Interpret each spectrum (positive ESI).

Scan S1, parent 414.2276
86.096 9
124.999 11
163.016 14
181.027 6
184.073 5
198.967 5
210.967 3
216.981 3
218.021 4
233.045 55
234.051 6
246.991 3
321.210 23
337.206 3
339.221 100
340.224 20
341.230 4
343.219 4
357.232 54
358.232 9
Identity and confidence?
Tentative composition C24H32NO5+. Estimated probability 0.54. Retention 478 s.

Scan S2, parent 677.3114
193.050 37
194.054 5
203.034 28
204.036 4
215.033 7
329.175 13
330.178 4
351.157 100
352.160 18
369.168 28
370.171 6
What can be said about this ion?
The ion is C42H45O8+. This ion alone may not settle the call. Retention 483 s.

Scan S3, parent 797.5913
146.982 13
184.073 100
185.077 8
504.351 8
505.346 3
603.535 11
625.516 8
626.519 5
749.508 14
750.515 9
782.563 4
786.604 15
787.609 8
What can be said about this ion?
Tentative composition C45H83NO8P+. Retention 535 s.

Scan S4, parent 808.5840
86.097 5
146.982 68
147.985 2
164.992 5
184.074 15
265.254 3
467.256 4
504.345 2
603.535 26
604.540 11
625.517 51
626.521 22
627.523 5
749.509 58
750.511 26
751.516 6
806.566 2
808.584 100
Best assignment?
Ion C44H84NNaO8P+, likely [M+Na]+ of C44H84NO8P; structure open. Estimated probability 0.71. Retention 636 s.

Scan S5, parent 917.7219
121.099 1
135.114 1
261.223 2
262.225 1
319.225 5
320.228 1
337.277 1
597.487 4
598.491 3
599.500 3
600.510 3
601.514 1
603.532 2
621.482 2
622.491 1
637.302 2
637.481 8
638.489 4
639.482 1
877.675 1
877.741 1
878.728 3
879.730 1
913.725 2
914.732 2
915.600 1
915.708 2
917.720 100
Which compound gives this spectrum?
Tentative composition C57H98NaO7+. Retention 643 s.

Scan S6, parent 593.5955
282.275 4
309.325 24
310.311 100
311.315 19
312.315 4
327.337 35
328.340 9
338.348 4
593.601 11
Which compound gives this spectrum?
[M+H]+ of C38H76N2O2; probably CCCCCCCCCCCCCCCCCC(=O)NCCNC(=O)CCCCCCCCCCCCCCCCC or a near isomer. Likely class: Fatty Acyls. Estimated probability 0.75. Retention 712 s.
Possible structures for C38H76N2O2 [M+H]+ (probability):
- CCCCCCCCCCCCCCCCCC(=O)NCCNC(=O)CCCCCCCCCCCCCCCCC (75%)
- not listed (25%)

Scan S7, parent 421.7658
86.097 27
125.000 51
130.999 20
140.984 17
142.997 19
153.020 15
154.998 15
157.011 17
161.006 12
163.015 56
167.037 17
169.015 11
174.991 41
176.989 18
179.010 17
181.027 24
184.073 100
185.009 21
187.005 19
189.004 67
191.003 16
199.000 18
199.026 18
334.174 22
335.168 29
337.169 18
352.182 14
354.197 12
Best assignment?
Low-mass fragments fit 142.997 C5H3O5+, 86.097 C5H12N+. Retention 792 s.

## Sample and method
Source given for the study: food metagenome
Instrument: maXis
Method: dilution 1x
Extract: ethanol
Data set: GFOP - Food - Plate16 fruit/veg
Tags: Global FoodOmics, GFOP, food, fruit, vegetable, metabolome
Repository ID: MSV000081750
